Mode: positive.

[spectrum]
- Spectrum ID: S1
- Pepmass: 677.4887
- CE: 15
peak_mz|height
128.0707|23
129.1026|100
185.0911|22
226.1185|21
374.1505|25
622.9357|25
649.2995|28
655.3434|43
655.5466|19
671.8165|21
By mass alone: 129.1026 C6H13N2O+, 128.0707 C6H10NO2+. The spectrum may be mixed. Observed at 485 s.

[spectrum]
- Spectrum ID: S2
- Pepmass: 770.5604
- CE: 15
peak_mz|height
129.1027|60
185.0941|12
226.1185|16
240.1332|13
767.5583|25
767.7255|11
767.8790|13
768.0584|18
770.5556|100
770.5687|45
Reads as multiply charged ion. Another ion of the same compound would help confirm this. The spectrum may be mixed. Observed at 471 s.

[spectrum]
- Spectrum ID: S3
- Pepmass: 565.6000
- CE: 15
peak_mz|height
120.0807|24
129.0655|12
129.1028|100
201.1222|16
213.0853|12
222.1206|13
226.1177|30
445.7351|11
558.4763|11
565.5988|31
By mass alone: 129.1028 C6H13N2O+, 129.0655 C5H9N2O2+, 120.0807 C8H10N+. The spectrum may be mixed. Observed at 467 s.

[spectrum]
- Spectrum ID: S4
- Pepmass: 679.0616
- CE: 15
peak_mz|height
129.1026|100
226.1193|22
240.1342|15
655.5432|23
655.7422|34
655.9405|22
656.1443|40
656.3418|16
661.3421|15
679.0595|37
By mass alone: 129.1026 C6H13N2O+. The spectrum may be mixed. Observed at 456 s.

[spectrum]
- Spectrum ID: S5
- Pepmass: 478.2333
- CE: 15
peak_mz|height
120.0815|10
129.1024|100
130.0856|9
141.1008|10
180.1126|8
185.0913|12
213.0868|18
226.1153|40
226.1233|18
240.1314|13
By mass alone: 129.1024 C6H13N2O+, 120.0815 C8H10N+. The spectrum may be mixed. Observed at 491 s.

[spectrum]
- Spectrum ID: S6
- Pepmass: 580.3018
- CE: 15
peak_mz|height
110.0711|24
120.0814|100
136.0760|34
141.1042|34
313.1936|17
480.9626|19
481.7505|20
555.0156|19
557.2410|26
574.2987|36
By mass alone: 136.0760 C8H10NO+, 120.0814 C8H10N+, 110.0711 C5H8N3+. The spectrum may be mixed. Observed at 489 s.

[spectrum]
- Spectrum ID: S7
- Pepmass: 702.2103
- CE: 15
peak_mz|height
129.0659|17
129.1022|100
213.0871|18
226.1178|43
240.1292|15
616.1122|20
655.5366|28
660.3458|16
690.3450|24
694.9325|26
Candidate ion formulas, none certain: C30H35F3N3O13+ (36% of fragment height). If right, neutral C30H34F3N3O13, [M+H]+. If C30H35F3N3O13+: main product ions: 213.0871 C9H13N2O4+, 129.1022 C6H13N2O+, 129.0659 C5H9N2O2+. The spectrum may be mixed. Observed at 468 s.

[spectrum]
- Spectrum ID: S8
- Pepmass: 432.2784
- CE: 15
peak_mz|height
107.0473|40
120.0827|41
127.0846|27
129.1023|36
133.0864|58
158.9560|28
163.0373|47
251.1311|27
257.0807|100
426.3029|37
Ion formula C18H42NO10+; adduct and structure open. This scan alone may not settle the call. Some main peaks are unassigned, so the spectrum may be mixed. Observed at 451 s.

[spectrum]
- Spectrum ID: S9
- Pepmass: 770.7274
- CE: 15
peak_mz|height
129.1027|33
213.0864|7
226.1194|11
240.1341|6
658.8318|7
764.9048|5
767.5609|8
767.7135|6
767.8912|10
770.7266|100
By mass alone: 129.1027 C6H13N2O+. The spectrum may be mixed. Observed at 454 s.

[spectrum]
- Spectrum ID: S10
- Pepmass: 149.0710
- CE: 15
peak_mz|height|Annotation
100.9206|10|
105.0455|9|C6H5N2+ (loss of C2H4O)
106.0401|6|
106.0546|15|
106.0659|13|C7H8N+ (loss of HNCO)
121.0753|28|C7H9N2+ (loss of CO)
134.0471|100|C7H6N2O+•
149.0711|55|C8H9N2O+ (precursor)
Tentative composition C8H9N2O+. The call may need more than this one scan. Observed at 500 s.
Ranked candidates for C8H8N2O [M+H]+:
- 5-methyl-1,3-dihydrobenzimidazol-2-one, Cc1ccc2[nH]c(=O)[nH]c2c1: 36%
- 4-methyl-1,3-dihydrobenzimidazol-2-one, Cc1cccc2[nH]c(=O)[nH]c12: 7%
- something else: 57%

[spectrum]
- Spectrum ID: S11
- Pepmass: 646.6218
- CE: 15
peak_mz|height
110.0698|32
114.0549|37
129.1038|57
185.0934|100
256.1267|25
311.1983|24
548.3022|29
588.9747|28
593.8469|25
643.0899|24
By mass alone: 114.0549 C5H8NO2+. The spectrum may be mixed. Observed at 485 s.

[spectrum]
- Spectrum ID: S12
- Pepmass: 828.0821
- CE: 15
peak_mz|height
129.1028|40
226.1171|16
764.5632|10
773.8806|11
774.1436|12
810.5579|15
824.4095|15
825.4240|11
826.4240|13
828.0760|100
Reads as multiply charged ion. Another ion of the same compound would help confirm this. The spectrum may be mixed. Observed at 459 s.

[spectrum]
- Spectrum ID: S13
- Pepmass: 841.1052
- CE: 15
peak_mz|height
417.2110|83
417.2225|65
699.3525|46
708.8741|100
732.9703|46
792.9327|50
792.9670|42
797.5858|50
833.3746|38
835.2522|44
Reads as multiply charged ion. Another ion of the same compound would help confirm this. The spectrum may be mixed. Observed at 488 s.

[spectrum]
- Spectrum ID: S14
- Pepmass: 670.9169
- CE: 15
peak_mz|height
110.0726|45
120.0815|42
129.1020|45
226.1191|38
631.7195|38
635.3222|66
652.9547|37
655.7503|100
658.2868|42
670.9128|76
By mass alone: 120.0815 C8H10N+. The spectrum may be mixed. Observed at 462 s.

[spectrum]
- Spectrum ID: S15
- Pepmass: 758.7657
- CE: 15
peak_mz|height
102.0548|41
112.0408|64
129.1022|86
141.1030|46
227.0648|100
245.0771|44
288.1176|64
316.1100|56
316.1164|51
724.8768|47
By mass alone: 141.1030 C7H13N2O+, 102.0548 C4H8NO2+. The spectrum may be mixed. Observed at 488 s.

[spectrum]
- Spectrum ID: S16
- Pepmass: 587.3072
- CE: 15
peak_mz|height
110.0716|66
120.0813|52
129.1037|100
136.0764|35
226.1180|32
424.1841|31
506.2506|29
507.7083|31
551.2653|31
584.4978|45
By mass alone: 136.0764 C8H10NO+, 120.0813 C8H10N+, 110.0716 C5H8N3+. The spectrum may be mixed. Observed at 465 s.

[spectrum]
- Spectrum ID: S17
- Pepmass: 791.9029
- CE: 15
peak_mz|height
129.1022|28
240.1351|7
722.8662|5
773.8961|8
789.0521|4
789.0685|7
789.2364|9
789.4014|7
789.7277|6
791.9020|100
Reads as multiply charged ion. Another ion of the same compound would help confirm this. The spectrum may be mixed. Observed at 457 s.

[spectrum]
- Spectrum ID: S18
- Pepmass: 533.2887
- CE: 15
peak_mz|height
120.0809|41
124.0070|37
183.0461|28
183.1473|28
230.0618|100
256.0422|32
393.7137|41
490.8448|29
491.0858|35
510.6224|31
By mass alone: 120.0809 C8H10N+. The spectrum may be mixed. Observed at 446 s.

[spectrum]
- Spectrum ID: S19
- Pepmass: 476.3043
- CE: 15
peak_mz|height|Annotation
110.0720|68|
120.0817|33|
133.0866|100|C6H13O3+
154.9427|12|
156.0771|26|
157.0795|20|
186.0924|11|C12H12NO+
376.6893|12|
459.2715|21|
459.2798|14|C20H43O11+ (loss of NH3)
Tentative composition C20H46NO11+. This scan alone may not settle the call. Observed at 478 s.

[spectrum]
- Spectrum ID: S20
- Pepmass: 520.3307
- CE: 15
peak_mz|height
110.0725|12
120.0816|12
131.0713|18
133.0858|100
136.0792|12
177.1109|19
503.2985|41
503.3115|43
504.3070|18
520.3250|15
Tentative composition C22H50NO12+. This scan alone may not settle the call. Observed at 508 s.

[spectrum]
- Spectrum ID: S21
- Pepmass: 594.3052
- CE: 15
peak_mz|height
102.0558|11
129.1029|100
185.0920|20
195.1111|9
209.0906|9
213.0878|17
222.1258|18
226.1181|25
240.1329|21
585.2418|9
By mass alone: 129.1029 C6H13N2O+, 102.0558 C4H8NO2+. The spectrum may be mixed. Observed at 472 s.

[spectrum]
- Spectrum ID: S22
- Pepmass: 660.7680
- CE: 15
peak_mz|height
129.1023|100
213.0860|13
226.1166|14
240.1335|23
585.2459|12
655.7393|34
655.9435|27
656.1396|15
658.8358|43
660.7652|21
By mass alone: 129.1023 C6H13N2O+. The spectrum may be mixed. Observed at 470 s.

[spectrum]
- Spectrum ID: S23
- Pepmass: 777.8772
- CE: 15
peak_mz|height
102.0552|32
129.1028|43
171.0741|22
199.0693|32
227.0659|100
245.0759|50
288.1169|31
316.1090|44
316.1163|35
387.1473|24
By mass alone: 129.1028 C6H13N2O+, 102.0552 C4H8NO2+. The spectrum may be mixed. Observed at 482 s.

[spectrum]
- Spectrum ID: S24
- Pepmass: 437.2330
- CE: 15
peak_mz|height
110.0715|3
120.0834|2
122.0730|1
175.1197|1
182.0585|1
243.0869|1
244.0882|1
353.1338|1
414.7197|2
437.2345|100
Tentative composition C18H38NaO10+. Another ion of the same compound would help confirm this. Observed at 450 s.

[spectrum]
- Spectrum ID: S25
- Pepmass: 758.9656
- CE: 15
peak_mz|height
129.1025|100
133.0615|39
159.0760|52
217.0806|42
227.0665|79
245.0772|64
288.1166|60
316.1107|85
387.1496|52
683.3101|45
By mass alone: 129.1025 C6H13N2O+. The spectrum may be mixed. Observed at 481 s.

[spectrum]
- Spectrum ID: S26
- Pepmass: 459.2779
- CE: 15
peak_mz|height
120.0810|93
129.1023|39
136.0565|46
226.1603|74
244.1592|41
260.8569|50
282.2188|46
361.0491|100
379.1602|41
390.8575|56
By mass alone: 129.1023 C6H13N2O+, 120.0810 C8H10N+. Observed at 486 s.

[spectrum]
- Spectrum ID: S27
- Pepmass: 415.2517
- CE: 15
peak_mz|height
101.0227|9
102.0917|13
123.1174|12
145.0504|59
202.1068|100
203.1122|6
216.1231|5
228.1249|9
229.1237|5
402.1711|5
By mass alone: 123.1174 C9H15+, 102.0917 C5H12NO+. Observed at 450 s.

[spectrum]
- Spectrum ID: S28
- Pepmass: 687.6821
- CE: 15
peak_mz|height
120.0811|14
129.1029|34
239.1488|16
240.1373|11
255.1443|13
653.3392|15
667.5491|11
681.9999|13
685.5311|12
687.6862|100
By mass alone: 129.1029 C6H13N2O+, 120.0811 C8H10N+. The spectrum may be mixed. Observed at 487 s.

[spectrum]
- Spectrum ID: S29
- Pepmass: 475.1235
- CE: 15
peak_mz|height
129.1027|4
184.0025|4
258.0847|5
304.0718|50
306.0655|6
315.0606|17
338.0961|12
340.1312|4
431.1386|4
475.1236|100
By mass alone: 129.1027 C6H13N2O+. Observed at 445 s.

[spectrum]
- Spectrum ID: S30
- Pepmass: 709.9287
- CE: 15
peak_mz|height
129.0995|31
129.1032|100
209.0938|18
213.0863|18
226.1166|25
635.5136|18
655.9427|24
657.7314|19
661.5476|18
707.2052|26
By mass alone: 129.1032 C6H13N2O+. The spectrum may be mixed. Observed at 458 s.

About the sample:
Instrument: Waters SYNAPT G2-S
